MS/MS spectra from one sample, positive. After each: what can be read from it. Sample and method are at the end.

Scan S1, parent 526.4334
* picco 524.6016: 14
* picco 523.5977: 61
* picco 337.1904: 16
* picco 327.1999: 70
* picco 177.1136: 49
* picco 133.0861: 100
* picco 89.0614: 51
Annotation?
Tentative composition C27H60NO8+. The call may need more than this one scan. Observed at 8.1 min.

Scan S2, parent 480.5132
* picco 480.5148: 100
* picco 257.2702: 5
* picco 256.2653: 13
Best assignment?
Tentative composition C32H66NO+. Observed at 8.8 min.

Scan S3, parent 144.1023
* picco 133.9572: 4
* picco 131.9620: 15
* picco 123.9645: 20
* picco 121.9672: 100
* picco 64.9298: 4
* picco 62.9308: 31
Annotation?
Reads as inorganic or metal-containing ion. Observed at 12.8 min.

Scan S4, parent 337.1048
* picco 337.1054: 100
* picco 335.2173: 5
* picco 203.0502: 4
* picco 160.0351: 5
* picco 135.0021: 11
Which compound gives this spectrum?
Tentative composition C18H18NaO5+. Observed at 12.4 min.

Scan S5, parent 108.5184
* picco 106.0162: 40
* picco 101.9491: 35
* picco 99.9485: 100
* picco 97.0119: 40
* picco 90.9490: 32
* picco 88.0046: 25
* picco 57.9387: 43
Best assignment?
Reads as inorganic or metal-containing ion. A better scan would help confirm this. Observed at 13.3 min.

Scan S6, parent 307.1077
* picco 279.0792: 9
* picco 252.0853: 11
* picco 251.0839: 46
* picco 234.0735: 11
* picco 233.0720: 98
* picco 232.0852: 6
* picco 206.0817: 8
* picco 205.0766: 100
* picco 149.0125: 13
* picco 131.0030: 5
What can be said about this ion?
Likely formula C18H14N2O3 ([M+H]+, ion C18H15N2O3+). Observed at 6.4 min.

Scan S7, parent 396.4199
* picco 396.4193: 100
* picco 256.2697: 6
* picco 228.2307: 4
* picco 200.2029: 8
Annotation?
Tentative composition C26H54NO+. A better scan would help confirm this. Observed at 10.8 min.

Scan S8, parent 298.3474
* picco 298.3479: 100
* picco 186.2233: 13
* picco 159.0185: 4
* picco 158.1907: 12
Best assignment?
The ion is C20H44N+. Observed at 7.4 min.

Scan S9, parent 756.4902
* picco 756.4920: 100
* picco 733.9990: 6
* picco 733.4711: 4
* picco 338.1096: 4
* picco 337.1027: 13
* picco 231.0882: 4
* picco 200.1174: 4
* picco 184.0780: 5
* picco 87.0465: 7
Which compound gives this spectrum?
Likely formula C40H69NO12 ([M+H]+, ion C40H70NO12+). Observed at 10.3 min.

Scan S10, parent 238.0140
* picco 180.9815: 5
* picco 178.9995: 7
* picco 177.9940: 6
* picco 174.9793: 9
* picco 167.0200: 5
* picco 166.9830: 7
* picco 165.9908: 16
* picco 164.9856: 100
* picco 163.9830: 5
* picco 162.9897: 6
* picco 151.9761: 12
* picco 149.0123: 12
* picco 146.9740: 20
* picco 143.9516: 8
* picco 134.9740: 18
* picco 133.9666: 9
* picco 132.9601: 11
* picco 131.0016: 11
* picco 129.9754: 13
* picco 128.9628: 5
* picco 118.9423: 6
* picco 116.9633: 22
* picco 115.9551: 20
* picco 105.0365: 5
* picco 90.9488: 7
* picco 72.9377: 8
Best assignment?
Reads as inorganic or metal-containing ion. Observed at 13.5 min.

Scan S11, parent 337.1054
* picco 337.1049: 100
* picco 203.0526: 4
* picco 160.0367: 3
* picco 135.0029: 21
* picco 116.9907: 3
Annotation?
Tentative composition C18H18NaO5+. Observed at 12.9 min.

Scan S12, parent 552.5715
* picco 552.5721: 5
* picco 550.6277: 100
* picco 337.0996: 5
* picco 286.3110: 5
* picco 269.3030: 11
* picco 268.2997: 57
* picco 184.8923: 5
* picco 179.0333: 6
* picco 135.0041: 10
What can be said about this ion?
Tentative composition C36H74NO2+. Some main peaks are unassigned, so the spectrum may be mixed. Observed at 12.7 min.

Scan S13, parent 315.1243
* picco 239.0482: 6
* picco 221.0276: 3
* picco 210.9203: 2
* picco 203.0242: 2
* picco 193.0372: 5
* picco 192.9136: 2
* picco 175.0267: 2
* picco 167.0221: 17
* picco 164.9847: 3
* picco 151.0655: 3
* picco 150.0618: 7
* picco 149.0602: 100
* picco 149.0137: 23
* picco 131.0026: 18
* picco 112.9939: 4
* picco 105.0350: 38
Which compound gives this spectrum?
Tentative composition C18H19O5+. A better scan would help confirm this. Observed at 13.5 min.
Candidates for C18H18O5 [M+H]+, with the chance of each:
38% Diethylene glycol dibenzoate, O=C(OCCOCCOC(=O)c1ccccc1)c1ccccc1
62% other

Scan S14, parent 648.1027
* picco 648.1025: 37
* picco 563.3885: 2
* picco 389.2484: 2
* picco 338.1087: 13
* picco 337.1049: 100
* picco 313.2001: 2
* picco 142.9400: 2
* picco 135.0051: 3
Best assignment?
Tentative formulas, best first: C23H31NNaO15S2+ (score 0.55, explains 80%). Top candidate: [M+Na]+ of C23H31NO15S2. Observed at 11.4 min.

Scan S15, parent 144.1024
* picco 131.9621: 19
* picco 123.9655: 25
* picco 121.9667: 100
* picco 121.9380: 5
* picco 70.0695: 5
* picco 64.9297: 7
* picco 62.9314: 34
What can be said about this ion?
Reads as inorganic or metal-containing ion. Observed at 12.2 min.

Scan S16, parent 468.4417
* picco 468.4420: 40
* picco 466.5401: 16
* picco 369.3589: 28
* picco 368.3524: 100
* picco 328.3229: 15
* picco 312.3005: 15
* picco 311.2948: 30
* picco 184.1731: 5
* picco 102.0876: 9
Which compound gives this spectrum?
[M+H]+ of C29H57NO3; a weak lead is CCCCCCCCCCCCCCCCCC(=O)OCCN1C(C)(C)CC(O)CC1(C)C or something close to it. Class: Fatty Acyls. Observed at 8.6 min.
Candidates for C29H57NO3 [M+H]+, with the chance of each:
61% CCCCCCCCCCCCCCCCCC(=O)OCCN1C(C)(C)CC(O)CC1(C)C
39% other

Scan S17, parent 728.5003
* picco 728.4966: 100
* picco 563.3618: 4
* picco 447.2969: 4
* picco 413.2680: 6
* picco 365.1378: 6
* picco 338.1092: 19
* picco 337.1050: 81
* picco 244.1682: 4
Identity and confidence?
Tentative formulas, best first: C36H76NO9P2+ (score 0.20, explains 100%). Observed at 9.7 min.

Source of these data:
Source given for the study: food fermentation metagenome
MS platform: maXis
Preparation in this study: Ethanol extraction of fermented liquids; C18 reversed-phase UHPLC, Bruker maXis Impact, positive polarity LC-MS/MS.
Food ontology: cabernet sauvignon, red
Setting: beverage
Extract: ethanol
Material: Wine_table_red
Method: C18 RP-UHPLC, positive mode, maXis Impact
Dataset: GFOP - Food - Plate3 fermentedLQ
